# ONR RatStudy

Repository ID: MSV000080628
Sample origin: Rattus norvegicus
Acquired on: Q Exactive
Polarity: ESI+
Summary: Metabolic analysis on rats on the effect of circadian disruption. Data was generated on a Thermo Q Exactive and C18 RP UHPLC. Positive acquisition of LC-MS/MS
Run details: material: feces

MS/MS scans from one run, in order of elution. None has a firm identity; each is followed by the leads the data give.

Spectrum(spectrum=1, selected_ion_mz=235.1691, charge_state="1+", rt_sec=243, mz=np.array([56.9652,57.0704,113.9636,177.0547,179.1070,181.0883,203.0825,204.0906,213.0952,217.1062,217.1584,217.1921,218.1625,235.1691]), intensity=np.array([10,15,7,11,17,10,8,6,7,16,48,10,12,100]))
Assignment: Ion C15H23O2+, likely [M+H]+ of C15H22O2; structure open.

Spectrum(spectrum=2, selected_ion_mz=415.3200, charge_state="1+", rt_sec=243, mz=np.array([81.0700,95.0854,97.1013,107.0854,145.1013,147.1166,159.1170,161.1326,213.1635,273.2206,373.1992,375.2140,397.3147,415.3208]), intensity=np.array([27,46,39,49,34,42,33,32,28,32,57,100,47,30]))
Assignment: Composition C27H43O3+; not identified further. Class: Steroids and steroid derivatives. Estimated probability 1.00.
Structure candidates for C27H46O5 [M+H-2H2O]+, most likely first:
0.14 trihydroxycholestanoic acid, CC(CCCC(C)C1CCC2C3C(O)CC4CC(O)CCC4(C)C3CC(O)C12C)C(=O)O
0.86 none of these
Fragment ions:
415.3208: C27H43O3+ (precursor)
273.2206: C19H29O+
213.1635: C16H21+
161.1326: C12H17+
159.1170: C12H15+
147.1166: C11H15+
145.1013: C11H13+
107.0854: C8H11+
97.1013: C7H13+
95.0854: C7H11+
81.0700: C6H9+

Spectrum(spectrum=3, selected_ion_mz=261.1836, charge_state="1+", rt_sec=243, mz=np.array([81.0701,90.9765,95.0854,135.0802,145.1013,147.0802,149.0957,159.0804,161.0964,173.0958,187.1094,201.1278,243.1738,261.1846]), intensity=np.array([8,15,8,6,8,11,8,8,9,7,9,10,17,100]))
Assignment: Best ion formula, uncertain: C17H25O2+. Estimated probability 0.89.
Structure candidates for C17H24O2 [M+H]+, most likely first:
0.14 CC1(CO)CCCC2(C)C3=CC(=O)CCC3=CCC12
0.06 CC1(C)C(O)CCC2(C)C3CCC(=O)C=C3C=CC12
0.80 none of these
Fragment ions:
261.1846: C17H25O2+ (precursor)
243.1738: C17H23O+ (H2O lost)
201.1278: C14H17O+ (C3H8O lost)
173.0958: C12H13O+ (C5H12O lost)
161.0964: C11H13O+
159.0804: C11H11O+
149.0957: C10H13O+
147.0802: C10H11O+
145.1013: C11H13+
135.0802: C9H11O+
95.0854: C7H11+
81.0701: C6H9+

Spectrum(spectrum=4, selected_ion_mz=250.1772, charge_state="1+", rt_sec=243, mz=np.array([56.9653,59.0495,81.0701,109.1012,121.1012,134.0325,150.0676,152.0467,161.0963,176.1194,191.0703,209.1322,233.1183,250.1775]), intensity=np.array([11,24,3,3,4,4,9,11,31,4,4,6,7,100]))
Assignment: Composition C13H25NNaO2+; not identified further. Another ion of the same compound would help confirm this.

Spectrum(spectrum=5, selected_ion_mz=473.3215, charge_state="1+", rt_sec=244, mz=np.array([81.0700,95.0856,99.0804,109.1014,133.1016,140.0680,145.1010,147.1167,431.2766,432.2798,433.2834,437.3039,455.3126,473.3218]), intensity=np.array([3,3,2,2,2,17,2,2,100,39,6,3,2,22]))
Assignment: Best ion formula, uncertain: C27H46NaO5+. This scan alone may not settle the call. Estimated probability 0.70.
Fragment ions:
473.3218: C27H46NaO5+ (precursor)
431.2766: C24H40NaO5+ (C3H6 lost)

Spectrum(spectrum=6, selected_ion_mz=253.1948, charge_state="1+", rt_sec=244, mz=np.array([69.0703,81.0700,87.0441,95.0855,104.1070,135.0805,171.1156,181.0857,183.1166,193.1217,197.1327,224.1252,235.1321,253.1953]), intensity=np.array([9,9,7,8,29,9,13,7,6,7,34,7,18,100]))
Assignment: Best ion formula, uncertain: C19H25+. Estimated probability 0.55.
Fragment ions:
253.1953: C19H25+ (precursor)
197.1327: C15H17+ (C4H8 lost)
183.1166: C14H15+ (C5H10 lost)
171.1156: C13H15+ (C6H10 lost)
95.0855: C7H11+
81.0700: C6H9+
69.0703: C5H9+

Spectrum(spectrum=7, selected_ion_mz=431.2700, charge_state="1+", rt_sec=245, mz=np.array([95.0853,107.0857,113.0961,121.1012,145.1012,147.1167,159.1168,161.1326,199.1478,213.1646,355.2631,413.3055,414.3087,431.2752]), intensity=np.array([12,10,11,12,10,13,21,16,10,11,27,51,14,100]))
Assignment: By mass alone: 161.1326 C12H17+, 159.1168 C12H15+, 147.1167 C11H15+, 145.1012 C11H13+, 121.1012 C9H13+, 107.0857 C8H11+, 95.0853 C7H11+. No formula scored well. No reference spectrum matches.

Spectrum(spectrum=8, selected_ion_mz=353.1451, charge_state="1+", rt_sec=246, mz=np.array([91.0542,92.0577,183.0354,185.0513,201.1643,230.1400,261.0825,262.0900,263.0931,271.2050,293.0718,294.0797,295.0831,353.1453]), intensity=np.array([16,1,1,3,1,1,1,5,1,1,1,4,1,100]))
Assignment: Benzyltriphenylphosphonium, c1ccc(C[P+](c2ccccc2)(c2ccccc2)c2ccccc2)cc1; C25H22P, [M]+. No standard was run.

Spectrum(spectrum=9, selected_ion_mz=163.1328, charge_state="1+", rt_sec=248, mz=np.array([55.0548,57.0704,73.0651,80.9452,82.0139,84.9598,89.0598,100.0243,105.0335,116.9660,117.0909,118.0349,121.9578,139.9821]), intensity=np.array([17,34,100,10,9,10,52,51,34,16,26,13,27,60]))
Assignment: Likely Diethylene glycol diethyl ether, CCOCCOCCOCC (C8H18O3, [M+H]+). Class: Organooxygen compounds. Estimated probability 0.70.
Structure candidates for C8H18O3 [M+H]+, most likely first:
0.70 Diethylene glycol diethyl ether, CCOCCOCCOCC
0.30 none of these
Fragment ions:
117.0909: C6H13O2+ (C2H6O lost)
89.0598: C4H9O2+ (C4H10O lost)
73.0651: C4H9O+ (C4H10O2 lost)
57.0704: C4H9+
55.0548: C4H7+

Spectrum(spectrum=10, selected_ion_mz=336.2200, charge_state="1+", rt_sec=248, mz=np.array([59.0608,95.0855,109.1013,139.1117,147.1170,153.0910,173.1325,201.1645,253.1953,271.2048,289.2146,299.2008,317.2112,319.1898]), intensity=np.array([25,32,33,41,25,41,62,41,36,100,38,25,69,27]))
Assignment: By mass alone: 173.1325 C13H17+, 147.1170 C11H15+, 109.1013 C8H13+, 95.0855 C7H11+, 59.0608 C2H7N2+. No formula scored well. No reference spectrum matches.

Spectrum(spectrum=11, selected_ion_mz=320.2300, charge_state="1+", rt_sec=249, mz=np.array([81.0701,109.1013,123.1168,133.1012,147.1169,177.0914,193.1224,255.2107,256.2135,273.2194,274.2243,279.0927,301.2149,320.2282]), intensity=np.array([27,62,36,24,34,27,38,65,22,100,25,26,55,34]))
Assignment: Composition C20H31O3+; not identified further. What was isolated is the M+1 isotope of that ion. Estimated probability 0.96.

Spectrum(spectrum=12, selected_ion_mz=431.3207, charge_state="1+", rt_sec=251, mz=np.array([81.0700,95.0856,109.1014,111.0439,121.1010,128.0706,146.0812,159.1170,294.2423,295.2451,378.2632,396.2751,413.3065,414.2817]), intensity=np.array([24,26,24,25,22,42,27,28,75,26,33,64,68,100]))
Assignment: By mass alone: 159.1170 C12H15+, 146.0812 C6H12NO3+, 121.1010 C9H13+, 109.1014 C8H13+, 95.0856 C7H11+, 81.0700 C6H9+. No formula scored well. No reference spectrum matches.

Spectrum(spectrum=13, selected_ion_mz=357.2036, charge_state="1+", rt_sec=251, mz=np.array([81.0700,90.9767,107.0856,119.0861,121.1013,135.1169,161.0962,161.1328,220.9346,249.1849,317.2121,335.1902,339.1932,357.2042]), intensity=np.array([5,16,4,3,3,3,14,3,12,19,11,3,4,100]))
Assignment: Ion C20H30NaO4+, likely [M+Na]+ of C20H30O4; structure open. This scan alone may not settle the call. Estimated probability 0.76.
Fragment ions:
357.2042: C20H30NaO4+ (precursor)
339.1932: C20H28NaO3+ (H2O lost)
317.2121: C20H29O3+ (HNaO lost)
249.1849: C16H25O2+
161.1328: C12H17+
161.0962: C11H13O+
135.1169: C10H15+
121.1013: C9H13+
119.0861: C9H11+
107.0856: C8H11+
81.0700: C6H9+

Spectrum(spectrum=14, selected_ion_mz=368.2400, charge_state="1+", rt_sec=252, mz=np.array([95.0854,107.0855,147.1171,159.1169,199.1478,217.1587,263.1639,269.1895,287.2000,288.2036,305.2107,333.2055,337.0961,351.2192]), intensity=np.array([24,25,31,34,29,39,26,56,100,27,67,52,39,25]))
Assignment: Ion C20H34NO5+, likely [M+NH4]+ of C20H30O5; structure open. Estimated probability 0.74.
Fragment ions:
351.2192: C20H31O5+ (NH3 lost)
333.2055: C20H29O4+ (H2O + NH3 lost)
305.2107: C19H29O3+ (CH5NO2 lost)
287.2000: C19H27O2+ (CH7NO3 lost)
269.1895: C19H25O+ (CH9NO4 lost)
263.1639: C16H23O3+
217.1587: C15H21O+
199.1478: C15H19+
159.1169: C12H15+
147.1171: C11H15+
107.0855: C8H11+
95.0854: C7H11+

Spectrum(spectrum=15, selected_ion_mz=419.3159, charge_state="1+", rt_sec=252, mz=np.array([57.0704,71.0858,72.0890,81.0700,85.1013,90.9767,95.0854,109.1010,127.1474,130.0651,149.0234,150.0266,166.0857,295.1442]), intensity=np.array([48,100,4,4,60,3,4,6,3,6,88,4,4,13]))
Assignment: Ion C26H43O4+, likely [M+H]+ of C26H42O4; structure open. Class: Benzene and substituted derivatives. Estimated probability 0.96.
Structure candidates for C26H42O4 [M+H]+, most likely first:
0.30 Diisononyl phthalate, CC(C)CCCCCCOC(=O)c1ccccc1C(=O)OCCCCCCC(C)C
0.05 Bis(3,5,5-trimethylhexyl) phthalate, CC(CCOC(=O)c1ccccc1C(=O)OCCC(C)CC(C)(C)C)CC(C)(C)C
0.03 bis(2,4-dimethylheptyl) benzene-1,2-dicarboxylate, CCCC(C)CC(C)COC(=O)c1ccccc1C(=O)OCC(C)CC(C)CCC
0.62 none of these
Fragment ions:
149.0234: C8H5O3+
109.1010: C8H13+
85.1013: C6H13+
81.0700: C6H9+
71.0858: C5H11+
57.0704: C4H9+
